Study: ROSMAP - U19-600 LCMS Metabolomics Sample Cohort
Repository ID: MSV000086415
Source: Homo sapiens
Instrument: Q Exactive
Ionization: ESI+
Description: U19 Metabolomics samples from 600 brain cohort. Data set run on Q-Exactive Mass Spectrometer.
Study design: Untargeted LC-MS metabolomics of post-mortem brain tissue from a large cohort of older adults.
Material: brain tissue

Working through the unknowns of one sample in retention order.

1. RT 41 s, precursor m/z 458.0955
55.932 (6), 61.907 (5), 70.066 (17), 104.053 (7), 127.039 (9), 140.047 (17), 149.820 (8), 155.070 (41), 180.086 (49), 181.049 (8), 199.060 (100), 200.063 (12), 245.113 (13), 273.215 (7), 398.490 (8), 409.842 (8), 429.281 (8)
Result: Fragments with one fitting formula: 155.070 C8H11O3+, 127.039 C6H7O3+.

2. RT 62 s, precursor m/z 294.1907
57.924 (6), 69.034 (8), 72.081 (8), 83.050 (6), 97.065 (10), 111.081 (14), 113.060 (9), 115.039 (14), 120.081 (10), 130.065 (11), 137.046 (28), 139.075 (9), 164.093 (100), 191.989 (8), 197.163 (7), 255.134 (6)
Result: Best ion formula, uncertain: C13H28NO6+. This ion alone may not settle the call.
Peak assignments: m/z 164.093 C6H14NO4+ (loss of C7H14O2) | m/z 139.075 C8H11O2+ (loss of C5H17NO4) | m/z 130.065 C9H8N+ (loss of C4H20O6) | m/z 120.081 C8H10N+ (loss of C5H18O6) | m/z 115.039 C5H7O3+ (loss of C8H21NO3) | m/z 113.060 C6H9O2+ (loss of C7H19NO4) | m/z 111.081 C7H11O+ (loss of C6H17NO5) | m/z 97.065 C6H9O+ (loss of C7H19NO5) | m/z 83.050 C5H7O+ | m/z 72.081 C4H10N+ | m/z 69.034 C4H5O+

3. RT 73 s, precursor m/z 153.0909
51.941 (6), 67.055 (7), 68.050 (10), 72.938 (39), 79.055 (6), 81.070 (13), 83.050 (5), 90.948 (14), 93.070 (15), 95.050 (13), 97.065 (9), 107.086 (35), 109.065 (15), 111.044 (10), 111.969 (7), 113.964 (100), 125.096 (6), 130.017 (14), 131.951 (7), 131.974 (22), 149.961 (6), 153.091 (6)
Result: Composition C9H13O2+; not identified further. Some main peaks are unassigned, so the spectrum may be mixed.

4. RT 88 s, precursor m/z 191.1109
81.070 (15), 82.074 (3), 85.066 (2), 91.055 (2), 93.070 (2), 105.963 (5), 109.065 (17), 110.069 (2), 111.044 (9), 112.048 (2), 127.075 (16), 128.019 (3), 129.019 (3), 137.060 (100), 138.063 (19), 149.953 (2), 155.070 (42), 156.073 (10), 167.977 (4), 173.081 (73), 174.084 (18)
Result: Ion C8H16NO4+, likely [M+NH4]+ of C8H12O4; structure open. What was isolated is the M+1 isotope of that ion.

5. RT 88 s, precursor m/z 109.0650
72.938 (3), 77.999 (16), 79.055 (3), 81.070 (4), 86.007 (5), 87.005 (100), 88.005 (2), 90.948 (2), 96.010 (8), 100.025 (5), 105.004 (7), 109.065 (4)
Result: Composition C7H9O+; not identified further. May be an in-source fragment. Some main peaks are unassigned, so the spectrum may be mixed.

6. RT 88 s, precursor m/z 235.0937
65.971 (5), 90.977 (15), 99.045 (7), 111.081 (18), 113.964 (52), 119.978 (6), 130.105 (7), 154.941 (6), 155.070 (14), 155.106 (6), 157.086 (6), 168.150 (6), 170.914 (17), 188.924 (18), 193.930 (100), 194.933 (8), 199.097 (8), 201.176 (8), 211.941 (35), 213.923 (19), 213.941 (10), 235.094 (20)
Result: Composition C11H16NaO4+; not identified further. This ion alone may not settle the call. Some main peaks are unassigned, so the spectrum may be mixed.

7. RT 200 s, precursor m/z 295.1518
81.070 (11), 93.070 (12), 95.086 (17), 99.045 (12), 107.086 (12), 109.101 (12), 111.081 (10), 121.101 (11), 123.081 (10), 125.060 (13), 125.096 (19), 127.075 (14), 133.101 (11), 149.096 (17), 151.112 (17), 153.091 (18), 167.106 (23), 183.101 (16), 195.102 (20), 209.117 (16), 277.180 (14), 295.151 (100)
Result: Best ion formula, uncertain: C14H24NaO5+. This ion alone may not settle the call.
Peak assignments: m/z 295.151 precursor | m/z 209.117 C12H17O3+ (loss of C2H7NaO2) | m/z 195.102 C11H15O3+ (loss of C3H9NaO2) | m/z 183.101 C10H15O3+ (loss of C4H9NaO2) | m/z 167.106 C10H15O2+ (loss of C4H9NaO3) | m/z 153.091 C9H13O2+ (loss of C5H11NaO3) | m/z 151.112 C10H15O+ (loss of C4H9NaO4) | m/z 149.096 C10H13O+ (loss of C4H11NaO4) | m/z 133.101 C10H13+ (loss of C4H11NaO5) | m/z 127.075 C7H11O2+ (loss of C7H13NaO3) | m/z 125.096 C8H13O+ (loss of C6H11NaO4) | m/z 125.060 C7H9O2+ (loss of C7H15NaO3) | m/z 123.081 C8H11O+ (loss of C6H13NaO4) | m/z 121.101 C9H13+ (loss of C5H11NaO5) | m/z 111.081 C7H11O+ (loss of C7H13NaO4) | m/z 109.101 C8H13+ (loss of C6H11NaO5) | m/z 107.086 C8H11+ (loss of C6H13NaO5) | m/z 99.045 C5H7O2+ (loss of C9H17NaO3) | m/z 95.086 C7H11+ | m/z 93.070 C7H9+ | m/z 81.070 C6H9+

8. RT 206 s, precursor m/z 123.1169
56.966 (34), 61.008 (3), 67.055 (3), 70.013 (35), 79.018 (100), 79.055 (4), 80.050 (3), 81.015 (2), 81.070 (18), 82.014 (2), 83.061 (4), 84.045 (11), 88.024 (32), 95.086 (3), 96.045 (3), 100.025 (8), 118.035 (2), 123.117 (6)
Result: Best ion formula, uncertain: C9H15+. May be an in-source fragment. Some main peaks are unassigned, so the spectrum may be mixed.

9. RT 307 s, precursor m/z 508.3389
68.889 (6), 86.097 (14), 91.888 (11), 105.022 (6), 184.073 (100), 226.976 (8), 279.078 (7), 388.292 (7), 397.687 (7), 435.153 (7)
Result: Likely the lipid LPC 17:1 (C25H50NO7P, [M+H]+).
Peak assignments: m/z 184.073 C5H15NO4P+ | m/z 86.097 C5H12N+
